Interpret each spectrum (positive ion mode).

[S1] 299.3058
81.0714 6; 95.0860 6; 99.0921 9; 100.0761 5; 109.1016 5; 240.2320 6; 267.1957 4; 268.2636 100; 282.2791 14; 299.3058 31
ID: C18H39N2O+; most likely C18H38N2O as [M+H]+. No structure assigned. tR 590 s.
Peak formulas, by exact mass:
- m/z 95.0860 C7H11+
- m/z 99.0921 C5H11N2+
- m/z 100.0761 C5H10NO+
- m/z 109.1016 C8H13+
- m/z 240.2320 C15H30NO+ loss of C3H9N
- m/z 268.2636 C17H34NO+ loss of CH5N
- m/z 282.2791 C18H36NO+ loss of NH3
- m/z 299.3058 precursor
Chance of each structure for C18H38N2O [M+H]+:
- N-[3-(methylamino)propyl]tetradecanamide, CCCCCCCCCCCCCC(=O)NCCCNC: 0.30
- N-(4-aminobutyl)tetradecanamide, CCCCCCCCCCCCCC(=O)NCCCCN: 0.04
- other: 0.66

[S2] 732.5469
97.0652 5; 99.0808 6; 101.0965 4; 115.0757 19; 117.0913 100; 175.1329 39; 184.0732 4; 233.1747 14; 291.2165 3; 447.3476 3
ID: [M+NH4]+ of C36H74O13, probably PPG (12), CC(O)COC(C)COC(C)COC(C)COC(C)COC(C)COC(C)COC(C)COC(C)COC(C)COC(C)COC(C)CO. Class: Organooxygen compounds. tR 588 s.
Peak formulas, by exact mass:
- m/z 97.0652 C6H9O+
- m/z 99.0808 C6H11O+
- m/z 101.0965 C6H13O+
- m/z 115.0757 C6H11O2+
- m/z 117.0913 C6H13O2+
- m/z 175.1329 C9H19O3+
- m/z 233.1747 C12H25O4+
Chance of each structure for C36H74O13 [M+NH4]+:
- PPG (12), CC(O)COC(C)COC(C)COC(C)COC(C)COC(C)COC(C)COC(C)COC(C)COC(C)COC(C)COC(C)CO: 0.89
- other: 0.11

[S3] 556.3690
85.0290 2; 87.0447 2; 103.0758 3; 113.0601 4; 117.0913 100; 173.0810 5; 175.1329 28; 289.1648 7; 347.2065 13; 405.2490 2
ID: C26H54NO11+; most likely C26H50O11 as [M+NH4]+. No structure assigned. tR 577 s.
Peak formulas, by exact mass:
- m/z 113.0601 C6H9O2+
- m/z 117.0913 C6H13O2+
- m/z 173.0810 C8H13O4+
- m/z 175.1329 C9H19O3+
- m/z 289.1648 C14H25O6+

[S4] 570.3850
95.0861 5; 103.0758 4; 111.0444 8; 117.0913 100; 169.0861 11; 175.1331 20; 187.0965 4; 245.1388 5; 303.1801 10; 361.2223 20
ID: Fragments with one fitting formula: 117.0913 C6H13O2+, 111.0444 C6H7O2+. tR 589 s.

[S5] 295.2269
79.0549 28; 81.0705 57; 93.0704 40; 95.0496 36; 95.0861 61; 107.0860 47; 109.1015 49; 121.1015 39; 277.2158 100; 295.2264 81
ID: Composition C18H31O3+; not identified further. tR 591 s.
Peak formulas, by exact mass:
- m/z 79.0549 C6H7+
- m/z 81.0705 C6H9+
- m/z 93.0704 C7H9+
- m/z 95.0496 C6H7O+
- m/z 95.0861 C7H11+
- m/z 107.0860 C8H11+
- m/z 109.1015 C8H13+
- m/z 121.1015 C9H13+
- m/z 295.2264 precursor

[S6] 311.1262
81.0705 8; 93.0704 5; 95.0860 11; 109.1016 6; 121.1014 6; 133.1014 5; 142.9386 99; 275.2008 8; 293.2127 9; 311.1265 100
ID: Fragments with one fitting formula: 133.1014 C10H13+, 121.1014 C9H13+, 109.1016 C8H13+, 95.0860 C7H11+, 81.0705 C6H9+. tR 582 s.

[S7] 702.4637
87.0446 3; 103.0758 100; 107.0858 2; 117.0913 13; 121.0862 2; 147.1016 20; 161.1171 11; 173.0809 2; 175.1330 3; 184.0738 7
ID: Candidate ion formulas, none certain: C33H68NO14+ (score 0.50, explains 93%). If right, neutral C33H64O14, [M+NH4]+. Assuming C33H68NO14+: fragments: 161.1171 C8H17O3+, 147.1016 C7H15O3+, 117.0913 C6H13O2+, 103.0758 C5H11O2+. tR 589 s.

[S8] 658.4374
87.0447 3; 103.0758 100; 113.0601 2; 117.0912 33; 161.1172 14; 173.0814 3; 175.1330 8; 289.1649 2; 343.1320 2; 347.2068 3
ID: Fragments with one fitting formula: 161.1172 C8H17O3+, 117.0912 C6H13O2+, 103.0758 C5H11O2+. tR 587 s.

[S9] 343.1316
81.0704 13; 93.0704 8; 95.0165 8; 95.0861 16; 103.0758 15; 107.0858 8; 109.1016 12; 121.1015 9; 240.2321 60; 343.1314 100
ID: Fragments with one fitting formula: 121.1015 C9H13+, 109.1016 C8H13+, 107.0858 C8H11+, 103.0758 C5H11O2+, 95.0861 C7H11+, 93.0704 C7H9+, 81.0704 C6H9+. tR 591 s.

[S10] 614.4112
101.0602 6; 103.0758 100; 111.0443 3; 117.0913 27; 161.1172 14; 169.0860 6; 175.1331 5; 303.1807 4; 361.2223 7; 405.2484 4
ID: Fragments with one fitting formula: 161.1172 C8H17O3+, 117.0913 C6H13O2+, 103.0758 C5H11O2+, 101.0602 C5H9O2+. tR 579 s.

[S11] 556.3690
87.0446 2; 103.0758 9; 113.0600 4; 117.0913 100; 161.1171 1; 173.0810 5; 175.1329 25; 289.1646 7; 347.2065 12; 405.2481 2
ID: C26H54NO11+; most likely C26H50O11 as [M+NH4]+. No structure assigned. tR 571 s.
Peak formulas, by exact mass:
- m/z 103.0758 C5H11O2+
- m/z 117.0913 C6H13O2+
- m/z 173.0810 C8H13O4+
- m/z 175.1329 C9H19O3+
- m/z 289.1646 C14H25O6+

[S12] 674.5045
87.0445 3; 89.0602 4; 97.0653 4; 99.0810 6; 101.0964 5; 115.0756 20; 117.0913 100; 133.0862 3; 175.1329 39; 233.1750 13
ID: [M+NH4]+ of C33H68O12, probably PPG (11), CC(O)COC(C)COC(C)COC(C)COC(C)COC(C)COC(C)COC(C)COC(C)COC(C)COC(C)CO. Class: Organooxygen compounds. tR 577 s.
Peak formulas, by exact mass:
- m/z 97.0653 C6H9O+
- m/z 99.0810 C6H11O+
- m/z 101.0964 C6H13O+
- m/z 115.0756 C6H11O2+
- m/z 117.0913 C6H13O2+
- m/z 175.1329 C9H19O3+
- m/z 233.1750 C12H25O4+
Chance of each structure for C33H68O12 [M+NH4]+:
- PPG (11), CC(O)COC(C)COC(C)COC(C)COC(C)COC(C)COC(C)COC(C)COC(C)COC(C)COC(C)CO: 0.71
- other: 0.29

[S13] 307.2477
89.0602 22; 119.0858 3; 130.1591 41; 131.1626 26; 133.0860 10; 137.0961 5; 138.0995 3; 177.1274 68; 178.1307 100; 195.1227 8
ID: Composition C16H35O5+; not identified further. A better scan would help confirm this. Some main peaks are unassigned, so the spectrum may be mixed. tR 576 s.

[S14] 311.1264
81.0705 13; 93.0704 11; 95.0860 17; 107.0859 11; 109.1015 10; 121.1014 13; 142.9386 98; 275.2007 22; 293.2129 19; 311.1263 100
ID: Fragments with one fitting formula: 121.1014 C9H13+, 109.1015 C8H13+, 107.0859 C8H11+, 95.0860 C7H11+, 93.0704 C7H9+, 81.0705 C6H9+. tR 588 s.

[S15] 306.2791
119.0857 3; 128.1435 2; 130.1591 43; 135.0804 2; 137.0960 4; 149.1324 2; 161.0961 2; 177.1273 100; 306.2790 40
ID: C20H36NO+; most likely C20H35NO as [M+H]+. No structure assigned. tR 580 s.
Peak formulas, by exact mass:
- m/z 130.1591 C8H20N+
- m/z 137.0960 C9H13O+
- m/z 177.1273 C12H17O+
- m/z 306.2790 precursor
Chance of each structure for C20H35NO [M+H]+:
- 2-tert-butyl-6-[(dibutylamino)methyl]-4-methylphenol, CCCCN(CCCC)Cc1cc(C)cc(C(C)(C)C)c1O: 0.34
- 2-tert-butyl-4-[(dibutylamino)methyl]-6-methylphenol, CCCCN(CCCC)Cc1cc(C)c(O)c(C(C)(C)C)c1: 0.04
- other: 0.62

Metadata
Source given for the study: environmental samples
MS platform: Q Exactive
Preparation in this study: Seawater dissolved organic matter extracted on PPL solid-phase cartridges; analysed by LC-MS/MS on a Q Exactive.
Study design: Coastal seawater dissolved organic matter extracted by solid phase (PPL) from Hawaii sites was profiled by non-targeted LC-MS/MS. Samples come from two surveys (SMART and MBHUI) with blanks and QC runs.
Setting: coastal survey (MBHUI)
Extract: PPL solid phase extraction
Material: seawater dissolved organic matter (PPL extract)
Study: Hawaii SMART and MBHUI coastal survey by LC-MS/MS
